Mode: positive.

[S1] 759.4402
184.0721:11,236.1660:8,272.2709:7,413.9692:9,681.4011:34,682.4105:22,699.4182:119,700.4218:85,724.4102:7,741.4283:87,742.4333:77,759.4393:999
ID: Mass differences fit H2O to 741.4283, C2H4O2 to 699.4182. Retention time: 441 s.

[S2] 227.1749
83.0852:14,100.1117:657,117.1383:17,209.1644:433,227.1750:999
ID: Likely formula C12H22N2O2 ([M+H]+, ion C12H23N2O2+). Retention time: 491 s.
Annotated peaks: 100.1117 C6H14N+ | 209.1644 C12H21N2O+ loss of H2O | 227.1750 C12H23N2O2+ precursor
Candidates for C12H22N2O2 [M+H]+, with the chance of each: 1,8-diazacyclotetradecane-2,7-dione, O=C1CCCCC(=O)NCCCCCCN1 (0.38) | something else (0.62)

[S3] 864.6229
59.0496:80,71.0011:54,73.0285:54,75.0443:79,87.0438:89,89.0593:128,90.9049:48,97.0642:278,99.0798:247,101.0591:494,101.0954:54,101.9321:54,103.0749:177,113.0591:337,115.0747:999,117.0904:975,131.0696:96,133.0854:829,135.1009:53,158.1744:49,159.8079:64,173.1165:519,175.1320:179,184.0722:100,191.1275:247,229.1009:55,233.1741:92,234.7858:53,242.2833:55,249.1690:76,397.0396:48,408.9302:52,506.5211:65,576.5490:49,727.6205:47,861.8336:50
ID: Likely formula C42H86O16 ([M+NH4]+, ion C42H90NO16+). Retention time: 531 s.
Annotated peaks: 59.0496 C3H7O+ | 73.0285 C3H5O2+ | 75.0443 C3H7O2+ | 87.0438 C4H7O2+ | 89.0593 C4H9O2+ | 97.0642 C6H9O+ | 99.0798 C6H11O+ | 101.0591 C5H9O2+ | 101.0954 C6H13O+ | 103.0749 C5H11O2+ | 113.0591 C6H9O2+ | 115.0747 C6H11O2+ | 117.0904 C6H13O2+ | 131.0696 C6H11O3+ | 133.0854 C6H13O3+ | 135.1009 C6H15O3+ | 173.1165 C9H17O3+ | 175.1320 C9H19O3+ | 191.1275 C9H19O4+ | 229.1009 C18H13+ | 233.1741 C12H25O4+ | 242.2833 C16H36N+ | 249.1690 C12H25O5+

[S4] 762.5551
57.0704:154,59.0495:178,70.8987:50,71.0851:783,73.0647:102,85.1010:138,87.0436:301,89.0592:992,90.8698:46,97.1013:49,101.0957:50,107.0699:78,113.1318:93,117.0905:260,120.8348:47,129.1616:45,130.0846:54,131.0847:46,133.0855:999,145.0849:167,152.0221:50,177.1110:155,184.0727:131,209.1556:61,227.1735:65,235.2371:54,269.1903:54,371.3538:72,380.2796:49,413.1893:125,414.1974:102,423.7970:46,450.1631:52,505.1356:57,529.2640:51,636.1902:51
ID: Likely formula C37H76O14 ([M+NH4]+, ion C37H80NO14+). Class: Organooxygen compounds. Retention time: 580 s.
Annotated peaks: 57.0704 C4H9+ | 59.0495 C3H7O+ | 71.0851 C5H11+ | 73.0647 C4H9O+ | 85.1010 C6H13+ | 87.0436 C4H7O2+ | 89.0592 C4H9O2+ | 97.1013 C7H13+ | 101.0957 C6H13O+ | 107.0699 C4H11O3+ | 113.1318 C8H17+ | 117.0905 C6H13O2+ | 131.0847 C10H11+ | 133.0855 C6H13O3+ | 145.0849 C7H13O3+ | 177.1110 C8H17O4+ | 184.0727 C9H12O4+•
Candidates for C37H76O14 [M+NH4]+, with the chance of each: CCCCCCCCOCC(C)OCC(C)OCC(C)OCCOCCOCCOCCOCCOCCOCCOCCOCCOCCO (in silico) (0.19) | CCCCCCCCCCCOCCOCCOCCOCCOCCOCCOCCOCCOCCOCCOCCOCCOCCO (0.08) | something else (0.73)

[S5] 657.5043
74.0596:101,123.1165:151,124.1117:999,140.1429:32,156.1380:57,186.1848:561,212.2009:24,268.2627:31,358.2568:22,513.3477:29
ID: Fragments with one fitting formula: 156.1380 C9H18NO+, 124.1117 C8H14N+, 123.1165 C9H15+, 74.0596 C3H8NO+. Ranked ion formulas (unconfirmed): C36H69N2O8+ (85% of fragment height). Retention time: 728 s.

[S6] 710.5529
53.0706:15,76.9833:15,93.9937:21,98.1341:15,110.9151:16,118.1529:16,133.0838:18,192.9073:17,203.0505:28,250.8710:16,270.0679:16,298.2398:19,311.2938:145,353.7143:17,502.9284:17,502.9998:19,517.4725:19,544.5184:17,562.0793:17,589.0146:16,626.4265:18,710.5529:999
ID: Ion formula C39H77NNaO8+; adduct and structure open. Another ion of the same compound would help confirm this. Retention time: 731 s.

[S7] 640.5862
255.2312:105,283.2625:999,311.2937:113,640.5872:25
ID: Ion formula probably C39H78NO5+. Retention time: 833 s.
Annotated peaks: 255.2312 C16H31O2+ | 283.2625 C18H35O2+ | 311.2937 C20H39O2+ | 640.5872 C39H78NO5+ precursor

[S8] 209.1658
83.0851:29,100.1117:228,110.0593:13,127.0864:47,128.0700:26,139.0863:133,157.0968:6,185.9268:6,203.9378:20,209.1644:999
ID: Fragments with one fitting formula: 139.0863 C7H11N2O+, 127.0864 C6H11N2O+, 110.0593 C6H8NO+, 100.1117 C6H14N+, 83.0851 C6H11+. Retention time: 924 s.

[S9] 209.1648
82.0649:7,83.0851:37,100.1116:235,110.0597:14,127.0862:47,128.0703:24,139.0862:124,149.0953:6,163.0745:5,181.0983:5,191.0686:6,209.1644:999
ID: Likely formula C12H20N2O ([M+H]+, ion C12H21N2O+). Retention time: 953 s.
Annotated peaks: 83.0851 C6H11+ | 100.1116 C6H14N+ | 110.0597 C6H8NO+ loss of C6H13N | 127.0862 C6H11N2O+ loss of C6H10 | 139.0862 C7H11N2O+ loss of C5H10 | 209.1644 C12H21N2O+ precursor

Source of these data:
Source given for the study: environmental samples
Acquired on: LTQ Orbitrap Elite
Preparation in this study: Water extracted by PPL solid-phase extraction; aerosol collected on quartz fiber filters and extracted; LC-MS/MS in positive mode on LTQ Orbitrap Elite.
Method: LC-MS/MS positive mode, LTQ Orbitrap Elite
Material: aerosol
Latitude and longitude as deposited: 32.58 N, 117.13 W
Setting: coastal air
Site: Imperial Beach
Data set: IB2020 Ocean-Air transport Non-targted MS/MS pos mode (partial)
